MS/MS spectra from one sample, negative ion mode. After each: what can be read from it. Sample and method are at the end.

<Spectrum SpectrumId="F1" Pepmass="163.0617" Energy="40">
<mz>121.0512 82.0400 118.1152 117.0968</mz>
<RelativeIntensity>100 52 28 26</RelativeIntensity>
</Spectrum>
The ion is C7H7N4O-. A better scan would help confirm this. Retention 2.9 min.

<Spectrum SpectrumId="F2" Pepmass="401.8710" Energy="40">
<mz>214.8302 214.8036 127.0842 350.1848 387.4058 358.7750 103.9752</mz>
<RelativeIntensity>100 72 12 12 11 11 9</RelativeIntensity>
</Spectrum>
Likely inorganic or metal-containing ion. Retention 24.5 min.

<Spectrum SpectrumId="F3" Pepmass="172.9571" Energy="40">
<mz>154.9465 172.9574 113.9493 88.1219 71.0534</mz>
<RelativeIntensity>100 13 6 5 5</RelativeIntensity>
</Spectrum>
Likely inorganic or metal-containing ion. Retention 11.7 min.

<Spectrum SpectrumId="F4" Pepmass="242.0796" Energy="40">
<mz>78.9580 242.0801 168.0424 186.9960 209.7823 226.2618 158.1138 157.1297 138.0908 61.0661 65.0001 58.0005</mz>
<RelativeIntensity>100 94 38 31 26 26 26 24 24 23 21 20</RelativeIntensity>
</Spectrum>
The ion is C7H17NO6P-. A better scan would help confirm this. Retention 10.5 min.

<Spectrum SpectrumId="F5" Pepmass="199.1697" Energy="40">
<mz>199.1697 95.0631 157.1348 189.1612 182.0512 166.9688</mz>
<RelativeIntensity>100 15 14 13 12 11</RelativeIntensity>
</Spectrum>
Tentative composition C12H23O2-. Retention 2.9 min.

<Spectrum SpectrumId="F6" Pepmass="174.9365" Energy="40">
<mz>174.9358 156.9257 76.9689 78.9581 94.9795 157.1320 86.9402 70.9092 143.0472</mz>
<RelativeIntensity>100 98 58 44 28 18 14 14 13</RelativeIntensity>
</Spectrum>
Likely inorganic or metal-containing ion. Retention 14.1 min.

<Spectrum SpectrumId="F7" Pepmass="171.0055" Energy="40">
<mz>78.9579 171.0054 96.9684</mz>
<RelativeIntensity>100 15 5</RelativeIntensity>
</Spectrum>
Tentative composition C3H8O6P-. Retention 10.6 min.

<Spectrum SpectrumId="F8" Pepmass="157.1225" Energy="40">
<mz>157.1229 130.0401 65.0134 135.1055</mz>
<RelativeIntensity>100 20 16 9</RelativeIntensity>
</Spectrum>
The ion is C9H17O2-. A better scan would help confirm this. Retention 3.0 min.

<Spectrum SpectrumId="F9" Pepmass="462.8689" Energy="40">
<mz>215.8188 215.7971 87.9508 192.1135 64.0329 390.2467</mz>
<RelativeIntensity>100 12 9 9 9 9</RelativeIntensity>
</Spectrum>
Likely inorganic or metal-containing ion. Retention 24.5 min.

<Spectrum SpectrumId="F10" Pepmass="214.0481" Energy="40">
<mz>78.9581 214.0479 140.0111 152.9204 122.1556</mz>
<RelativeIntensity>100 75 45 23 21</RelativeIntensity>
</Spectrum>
Tentative composition C5H13NO6P-. Retention 11.6 min.

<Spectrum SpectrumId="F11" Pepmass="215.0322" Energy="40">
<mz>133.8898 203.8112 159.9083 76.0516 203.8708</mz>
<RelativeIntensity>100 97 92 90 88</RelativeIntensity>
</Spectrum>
Tentative composition C5H12O7P-. Some main peaks are unassigned, so the spectrum may be mixed. Retention 10.4 min.

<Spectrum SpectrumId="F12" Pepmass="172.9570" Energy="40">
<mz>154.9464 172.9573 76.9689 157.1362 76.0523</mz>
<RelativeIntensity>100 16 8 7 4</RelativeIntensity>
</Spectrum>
Likely inorganic or metal-containing ion. Retention 7.9 min.

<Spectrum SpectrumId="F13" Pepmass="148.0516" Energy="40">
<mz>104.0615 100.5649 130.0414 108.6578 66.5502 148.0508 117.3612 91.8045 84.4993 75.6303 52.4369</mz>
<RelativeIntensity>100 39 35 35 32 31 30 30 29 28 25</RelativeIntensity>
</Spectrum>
Tentative composition C6H11O2S-. What was isolated is the M+1 isotope of that ion. Retention 11.3 min.

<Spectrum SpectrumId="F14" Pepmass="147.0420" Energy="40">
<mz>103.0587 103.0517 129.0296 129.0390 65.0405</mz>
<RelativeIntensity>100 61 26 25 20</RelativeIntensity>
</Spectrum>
Precursor loses CO2 to 103.0517. The spectrum may be mixed. Retention 11.3 min.

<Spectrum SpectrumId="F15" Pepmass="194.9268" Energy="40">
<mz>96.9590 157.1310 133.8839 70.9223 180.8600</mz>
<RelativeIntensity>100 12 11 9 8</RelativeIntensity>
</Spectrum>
Likely inorganic or metal-containing ion. Retention 14.1 min.

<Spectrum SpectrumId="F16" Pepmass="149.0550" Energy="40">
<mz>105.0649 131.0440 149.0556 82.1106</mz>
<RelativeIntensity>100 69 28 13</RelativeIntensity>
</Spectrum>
Tentative composition C6H11O2S-. What was isolated is the M+2 isotope of that ion. Retention 11.2 min.

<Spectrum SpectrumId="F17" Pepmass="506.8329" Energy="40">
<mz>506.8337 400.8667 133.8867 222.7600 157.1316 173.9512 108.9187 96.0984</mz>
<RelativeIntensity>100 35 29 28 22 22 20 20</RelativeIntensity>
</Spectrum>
Likely inorganic or metal-containing ion. Retention 24.4 min.

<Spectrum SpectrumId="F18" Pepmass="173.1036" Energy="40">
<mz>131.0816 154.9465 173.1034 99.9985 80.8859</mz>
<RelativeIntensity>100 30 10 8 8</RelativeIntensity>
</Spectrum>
The ion is C6H13N4O2-. A better scan would help confirm this. The spectrum may be mixed. Retention 19.9 min.

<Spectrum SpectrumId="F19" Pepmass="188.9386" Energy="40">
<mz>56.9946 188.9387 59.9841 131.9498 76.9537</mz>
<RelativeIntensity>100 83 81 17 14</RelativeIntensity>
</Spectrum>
Likely inorganic or metal-containing ion. Retention 24.3 min.

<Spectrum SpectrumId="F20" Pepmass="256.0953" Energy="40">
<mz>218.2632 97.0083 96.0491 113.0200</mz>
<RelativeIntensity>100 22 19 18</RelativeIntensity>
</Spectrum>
Tentative composition C8H19NO6P-. Some main peaks are unassigned, so the spectrum may be mixed. Retention 10.6 min.

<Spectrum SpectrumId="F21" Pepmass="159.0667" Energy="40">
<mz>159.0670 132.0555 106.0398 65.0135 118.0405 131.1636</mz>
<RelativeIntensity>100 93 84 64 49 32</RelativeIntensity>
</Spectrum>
Tentative composition C7H11O4-. Some main peaks are unassigned, so the spectrum may be mixed. Retention 0.6 min.

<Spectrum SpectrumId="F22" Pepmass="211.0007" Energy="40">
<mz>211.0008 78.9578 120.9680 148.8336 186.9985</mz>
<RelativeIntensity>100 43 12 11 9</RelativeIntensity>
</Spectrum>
Tentative composition C5H8O7P-. A better scan would help confirm this. Retention 9.7 min.

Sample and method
Mass spectrometer: Thermo Q Exactive Orbitrap
Preparation in this study: DMEM plus 10% FBS, with or without 0.2 mM hydrogen peroxide for 30 min, frozen, extracted with methanol plus amino acid internal standards, dried, reconstituted. ZIC-pHILIC column, Q Exactive Orbitrap.
Material: DMEM with 10% fetal bovine serum
Run type: medium control
Sample: chromatography: HILIC; SeQuant ZIC-pHILIC 5um polymer, 150x2.1mm; group: +DON
Dataset: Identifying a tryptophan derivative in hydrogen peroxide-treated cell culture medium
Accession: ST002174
